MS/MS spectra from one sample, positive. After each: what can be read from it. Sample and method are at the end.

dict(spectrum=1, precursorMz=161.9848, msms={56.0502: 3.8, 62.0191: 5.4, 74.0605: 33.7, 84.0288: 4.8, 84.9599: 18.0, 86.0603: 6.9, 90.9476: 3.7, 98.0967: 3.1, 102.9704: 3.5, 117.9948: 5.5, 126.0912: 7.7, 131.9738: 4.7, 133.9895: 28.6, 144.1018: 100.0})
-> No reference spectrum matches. No confident formula. Mass differences fit CO to 133.9895. Retention 16 s.

dict(spectrum=2, precursorMz=169.0966, chargeState="1+", msms={62.9904: 8.6, 70.0655: (26.6, "C4H8N+ loss of C4H5NO2"), 72.0448: (6.7, "C3H6NO+ loss of C5H7NO"), 78.0136: 12.3, 80.0093: 5.8, 98.0236: (26.3, "C4H4NO2+ loss of C4H9N"), 98.0599: (17.3, "C5H8NO+ loss of C3H5NO"), 109.0147: 10.5, 126.0545: (100.0, "C6H8NO2+ loss of C2H5N"), 127.0862: (28.9, "C6H11N2O+ loss of C2H2O"), 134.9559: 6.8, 139.0159: 7.5, 150.9505: 6.3, 169.0965: (82.4, "precursor")})
-> Ion C8H13N2O2+, likely [M+H]+ of C8H12N2O2; structure open. (p = 0.83). Retention 17 s.

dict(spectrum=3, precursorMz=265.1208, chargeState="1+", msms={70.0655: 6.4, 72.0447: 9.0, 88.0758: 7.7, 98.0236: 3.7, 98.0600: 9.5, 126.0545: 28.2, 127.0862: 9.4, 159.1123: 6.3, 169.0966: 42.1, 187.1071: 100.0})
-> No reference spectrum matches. Tentative formulas, best first: C10H21N2O4S+, score 0.42. By mass alone: 88.0758 C4H10NO+, 72.0447 C3H6NO+, 70.0655 C4H8N+. Retention 17 s.

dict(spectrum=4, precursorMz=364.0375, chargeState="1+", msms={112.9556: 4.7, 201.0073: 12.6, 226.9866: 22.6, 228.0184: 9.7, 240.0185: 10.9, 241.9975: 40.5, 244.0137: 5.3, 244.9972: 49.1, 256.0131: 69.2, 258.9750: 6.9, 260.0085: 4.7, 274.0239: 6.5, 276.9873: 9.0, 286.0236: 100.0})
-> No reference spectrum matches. Tentative formulas, best first: C9H18NO10S2+, score 0.10. Retention 17 s.

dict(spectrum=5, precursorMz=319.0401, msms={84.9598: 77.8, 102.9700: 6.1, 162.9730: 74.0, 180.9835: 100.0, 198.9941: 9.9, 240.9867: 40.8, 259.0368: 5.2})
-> Likely inorganic or metal-containing ion. (p = 0.80). Retention 18 s.

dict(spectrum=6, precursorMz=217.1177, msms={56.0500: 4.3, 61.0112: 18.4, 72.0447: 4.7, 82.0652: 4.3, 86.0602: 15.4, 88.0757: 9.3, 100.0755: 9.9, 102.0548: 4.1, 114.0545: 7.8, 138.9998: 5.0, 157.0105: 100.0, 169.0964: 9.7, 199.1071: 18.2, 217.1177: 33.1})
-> Best ion formula, uncertain: C9H17N2O4+. Some main peaks are unassigned, so the spectrum may be mixed. Retention 18 s.

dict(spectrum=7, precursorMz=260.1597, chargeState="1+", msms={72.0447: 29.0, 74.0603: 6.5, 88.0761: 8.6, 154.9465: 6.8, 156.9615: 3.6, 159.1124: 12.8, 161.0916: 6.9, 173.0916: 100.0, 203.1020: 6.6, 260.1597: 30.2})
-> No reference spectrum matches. Tentative formulas, best first: C11H22N3O4+, score 0.26. By mass alone: 173.0916 C7H13N2O3+, 161.0916 C6H13N2O3+, 88.0761 C4H10NO+, 74.0603 C3H8NO+, 72.0447 C3H6NO+. Retention 23 s.

dict(spectrum=8, precursorMz=244.1290, msms={72.0450: (7.6, "C3H6NO+ loss of C7H12N2O3"), 84.9599: 8.5, 101.0713: (13.6, "C4H9N2O+ loss of C6H9NO3"), 139.0499: (26.6, "C6H7N2O2+ loss of C4H11NO2"), 157.0607: (100.0, "C6H9N2O3+ loss of C4H9NO"), 181.0599: (17.4, "C8H9N2O3+ loss of C2H9NO"), 183.9686: 14.9, 199.0701: (8.4, "C8H11N2O4+ loss of C2H7N"), 226.1170: 36.0, 244.1295: (21.9, "precursor")})
-> Best ion formula, uncertain: C10H18N3O4+. (p = 0.68). Retention 31 s.

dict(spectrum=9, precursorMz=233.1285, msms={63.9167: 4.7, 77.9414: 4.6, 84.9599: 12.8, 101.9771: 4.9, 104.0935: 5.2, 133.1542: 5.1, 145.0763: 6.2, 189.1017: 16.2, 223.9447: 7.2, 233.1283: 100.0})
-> Best ion formula, uncertain: C13H17N2O2+. Retention 47 s.

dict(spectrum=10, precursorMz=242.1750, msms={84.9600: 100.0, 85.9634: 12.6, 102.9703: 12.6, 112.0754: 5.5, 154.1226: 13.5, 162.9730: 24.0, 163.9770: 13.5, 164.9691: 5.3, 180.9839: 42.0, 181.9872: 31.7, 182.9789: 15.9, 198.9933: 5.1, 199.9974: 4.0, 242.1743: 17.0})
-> Likely inorganic or metal-containing ion. (p = 0.80). Retention 64 s.

dict(spectrum=11, precursorMz=277.1183, chargeState="1+", msms={67.0547: (3.9, "C5H7+"), 96.0809: (1.9, "C6H10N+ loss of C8H7NO4"), 108.0807: (7.6, "C7H10N+ loss of C7H7NO4"), 124.0755: (2.9, "C7H10NO+ loss of C7H7NO3"), 132.0809: (1.1, "C9H10N+ loss of C5H7NO4"), 136.0756: (25.7, "C8H10NO+ loss of C6H7NO3"), 150.0912: (2.2, "C9H12NO+ loss of C5H5NO3"), 154.0495: (5.2, "C7H8NO3+ loss of C7H9NO"), 178.0860: (15.7, "C10H12NO2+ loss of C4H5NO2"), 204.0652: (14.5, "C11H10NO3+ loss of C3H7NO"), 206.0809: (4.7, "C11H12NO3+ loss of C3H5NO"), 222.0757: (17.8, "C11H12NO4+ loss of C3H5N"), 249.1219: (1.7, "C13H17N2O3+ loss of CO"), 277.1179: (100.0, "precursor")})
-> Ion C14H17N2O4+, likely [M+H]+ of C14H16N2O4; structure open. (p = 0.83). Retention 122 s.

dict(spectrum=12, precursorMz=322.1761, chargeState="1+", msms={57.0084: 3.1, 92.0108: 3.9, 136.0755: (9.3, "C8H10NO+ loss of C8H14N2O3"), 178.0861: (10.1, "C10H12NO2+ loss of C6H12N2O2"), 195.0188: 3.7, 200.9779: 4.1, 204.0651: (12.7, "C11H10NO3+ loss of C5H14N2O"), 222.0764: (12.1, "C11H12NO4+ loss of C5H12N2"), 255.3141: 4.2, 277.1177: (100.0, "C14H17N2O4+ loss of C2H7N")})
-> Best ion formula, uncertain: C16H24N3O4+. (p = 0.68). Retention 122 s.
Possible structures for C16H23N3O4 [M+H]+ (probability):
  CCCOC(=O)c1ccc(NC(=O)C(=O)NCCN(C)C)cc1 (0.10)
  other (0.90)

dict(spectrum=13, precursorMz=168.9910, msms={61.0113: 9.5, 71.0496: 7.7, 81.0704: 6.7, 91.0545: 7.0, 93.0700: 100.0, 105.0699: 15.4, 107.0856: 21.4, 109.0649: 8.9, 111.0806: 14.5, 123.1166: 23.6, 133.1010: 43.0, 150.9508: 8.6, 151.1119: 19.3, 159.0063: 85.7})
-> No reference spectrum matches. No confident formula. Retention 124 s.

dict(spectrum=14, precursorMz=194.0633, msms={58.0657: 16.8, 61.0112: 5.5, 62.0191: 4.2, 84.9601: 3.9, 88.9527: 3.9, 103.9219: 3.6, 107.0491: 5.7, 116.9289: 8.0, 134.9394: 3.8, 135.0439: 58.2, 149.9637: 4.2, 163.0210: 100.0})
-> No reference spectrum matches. No confident formula. Mass differences fit CH5N to 163.0210. Retention 132 s.

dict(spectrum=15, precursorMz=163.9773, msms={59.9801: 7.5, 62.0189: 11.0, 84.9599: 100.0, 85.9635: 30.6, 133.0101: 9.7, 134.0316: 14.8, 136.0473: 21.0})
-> Best ion formula, uncertain: C4H4Cl2N3+. Retention 138 s.

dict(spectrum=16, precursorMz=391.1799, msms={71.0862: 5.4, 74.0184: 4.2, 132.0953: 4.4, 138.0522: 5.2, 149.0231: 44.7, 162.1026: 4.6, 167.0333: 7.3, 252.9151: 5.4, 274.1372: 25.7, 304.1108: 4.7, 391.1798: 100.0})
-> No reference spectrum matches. Tentative formulas, best first: C19H27N4O3S+, score 0.11. By mass alone: 71.0862 C5H11+. Retention 169 s.

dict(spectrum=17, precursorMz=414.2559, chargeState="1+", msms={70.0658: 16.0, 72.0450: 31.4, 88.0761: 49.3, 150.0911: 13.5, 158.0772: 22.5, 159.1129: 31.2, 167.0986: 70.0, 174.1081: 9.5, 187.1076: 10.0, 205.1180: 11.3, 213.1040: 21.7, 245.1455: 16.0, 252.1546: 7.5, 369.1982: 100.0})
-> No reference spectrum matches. No confident formula. Mass differences fit C2H7N to 369.1982. By mass alone: 88.0761 C4H10NO+, 72.0450 C3H6NO+, 70.0658 C4H8N+. Retention 169 s.

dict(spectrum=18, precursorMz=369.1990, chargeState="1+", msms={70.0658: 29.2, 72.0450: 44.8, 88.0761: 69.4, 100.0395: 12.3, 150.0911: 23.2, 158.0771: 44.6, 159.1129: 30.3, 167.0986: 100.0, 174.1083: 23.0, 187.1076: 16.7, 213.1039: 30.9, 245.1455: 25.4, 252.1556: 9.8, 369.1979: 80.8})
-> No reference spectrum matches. No confident formula. By mass alone: 100.0395 C4H6NO2+, 88.0761 C4H10NO+, 72.0450 C3H6NO+, 70.0658 C4H8N+. Retention 171 s.

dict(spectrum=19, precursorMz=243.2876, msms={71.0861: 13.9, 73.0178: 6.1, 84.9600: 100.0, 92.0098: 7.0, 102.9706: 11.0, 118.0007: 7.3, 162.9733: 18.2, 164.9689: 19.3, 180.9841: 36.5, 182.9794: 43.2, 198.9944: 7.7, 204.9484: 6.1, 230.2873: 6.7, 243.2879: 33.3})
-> Best ion formula, uncertain: C16H36N+. The selected precursor is its M+1 isotope peak. Retention 212 s.

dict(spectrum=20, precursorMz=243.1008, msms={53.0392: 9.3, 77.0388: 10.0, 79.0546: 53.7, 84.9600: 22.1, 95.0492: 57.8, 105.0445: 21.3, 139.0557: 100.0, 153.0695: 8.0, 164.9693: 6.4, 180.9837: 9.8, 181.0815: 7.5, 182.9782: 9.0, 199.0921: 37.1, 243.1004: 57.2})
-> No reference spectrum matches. No confident formula. By mass alone: 105.0445 C6H5N2+, 79.0546 C6H7+, 77.0388 C6H5+, 53.0392 C4H5+. Retention 221 s.

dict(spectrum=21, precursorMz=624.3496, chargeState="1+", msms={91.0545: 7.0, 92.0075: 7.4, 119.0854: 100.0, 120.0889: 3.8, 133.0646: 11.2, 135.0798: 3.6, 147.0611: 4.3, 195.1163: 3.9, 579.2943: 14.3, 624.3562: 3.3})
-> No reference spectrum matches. No confident formula. Mass differences fit C2H7N to 579.2943. By mass alone: 119.0854 C9H11+, 91.0545 C7H7+. Retention 228 s.

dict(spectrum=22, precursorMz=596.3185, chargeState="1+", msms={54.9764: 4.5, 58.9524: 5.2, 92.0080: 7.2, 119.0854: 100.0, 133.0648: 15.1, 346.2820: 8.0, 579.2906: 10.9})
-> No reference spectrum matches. Tentative formulas, best first: C29H46N3O10+, score 0.29. Mass differences fit NH3 to 579.2906. By mass alone: 119.0854 C9H11+. Retention 228 s.

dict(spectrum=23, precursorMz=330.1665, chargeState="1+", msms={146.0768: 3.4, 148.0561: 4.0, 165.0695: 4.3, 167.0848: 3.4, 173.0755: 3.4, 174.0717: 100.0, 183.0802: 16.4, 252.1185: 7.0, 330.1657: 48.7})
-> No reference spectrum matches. Tentative formulas, best first: C20H22F2NO+, score 0.09. Retention 238 s.

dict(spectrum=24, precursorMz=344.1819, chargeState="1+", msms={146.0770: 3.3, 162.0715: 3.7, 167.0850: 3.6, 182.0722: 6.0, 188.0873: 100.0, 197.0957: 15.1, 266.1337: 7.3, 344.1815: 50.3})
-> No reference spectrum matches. Tentative formulas, best first: C21H24F2NO+, score 0.18. Retention 252 s.

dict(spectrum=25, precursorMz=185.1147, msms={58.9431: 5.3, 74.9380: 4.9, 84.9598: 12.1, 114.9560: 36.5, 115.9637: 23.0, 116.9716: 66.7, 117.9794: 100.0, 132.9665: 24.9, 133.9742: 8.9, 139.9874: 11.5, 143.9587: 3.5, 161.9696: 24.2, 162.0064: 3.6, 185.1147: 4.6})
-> Likely inorganic or metal-containing ion. (p = 0.80). Retention 275 s.

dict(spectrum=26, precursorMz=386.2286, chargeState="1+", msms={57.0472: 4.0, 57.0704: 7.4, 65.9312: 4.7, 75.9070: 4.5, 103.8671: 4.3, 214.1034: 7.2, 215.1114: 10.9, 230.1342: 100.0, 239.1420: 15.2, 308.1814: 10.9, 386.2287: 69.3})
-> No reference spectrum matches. No confident formula. Mass differences fit C6H6 to 308.1814. By mass alone: 57.0704 C4H9+. Retention 290 s.

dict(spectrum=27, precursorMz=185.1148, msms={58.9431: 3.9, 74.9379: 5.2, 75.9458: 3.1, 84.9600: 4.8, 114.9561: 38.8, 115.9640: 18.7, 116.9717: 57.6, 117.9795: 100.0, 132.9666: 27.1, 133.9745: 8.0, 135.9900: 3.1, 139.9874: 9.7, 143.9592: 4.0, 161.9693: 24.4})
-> Likely inorganic or metal-containing ion. (p = 0.80). Retention 332 s.

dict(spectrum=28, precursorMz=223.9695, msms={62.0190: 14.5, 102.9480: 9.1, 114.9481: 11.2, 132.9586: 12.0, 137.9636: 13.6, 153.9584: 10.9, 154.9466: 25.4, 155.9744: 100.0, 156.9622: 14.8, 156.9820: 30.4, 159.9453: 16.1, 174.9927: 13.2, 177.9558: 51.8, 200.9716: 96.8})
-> Likely inorganic or metal-containing ion. (p = 0.80). Retention 349 s.

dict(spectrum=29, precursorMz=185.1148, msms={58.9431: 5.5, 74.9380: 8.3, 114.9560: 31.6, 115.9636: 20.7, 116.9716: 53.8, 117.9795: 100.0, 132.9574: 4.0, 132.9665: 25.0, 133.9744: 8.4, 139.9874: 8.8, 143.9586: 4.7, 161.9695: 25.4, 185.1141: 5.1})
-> Likely inorganic or metal-containing ion. (p = 0.80). Retention 365 s.

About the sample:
Acquired on: LTQ Orbitrap
Preparation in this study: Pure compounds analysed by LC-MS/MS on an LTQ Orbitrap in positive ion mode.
Method: LTQ Orbitrap, positive mode
Material: pure plant-isolated natural compound
Run type: standard
Study: MSMS-Chooser-[PF078-Stds-01]
Keywords: Natural produtcs, Plant isolated compounds, Pure compounds
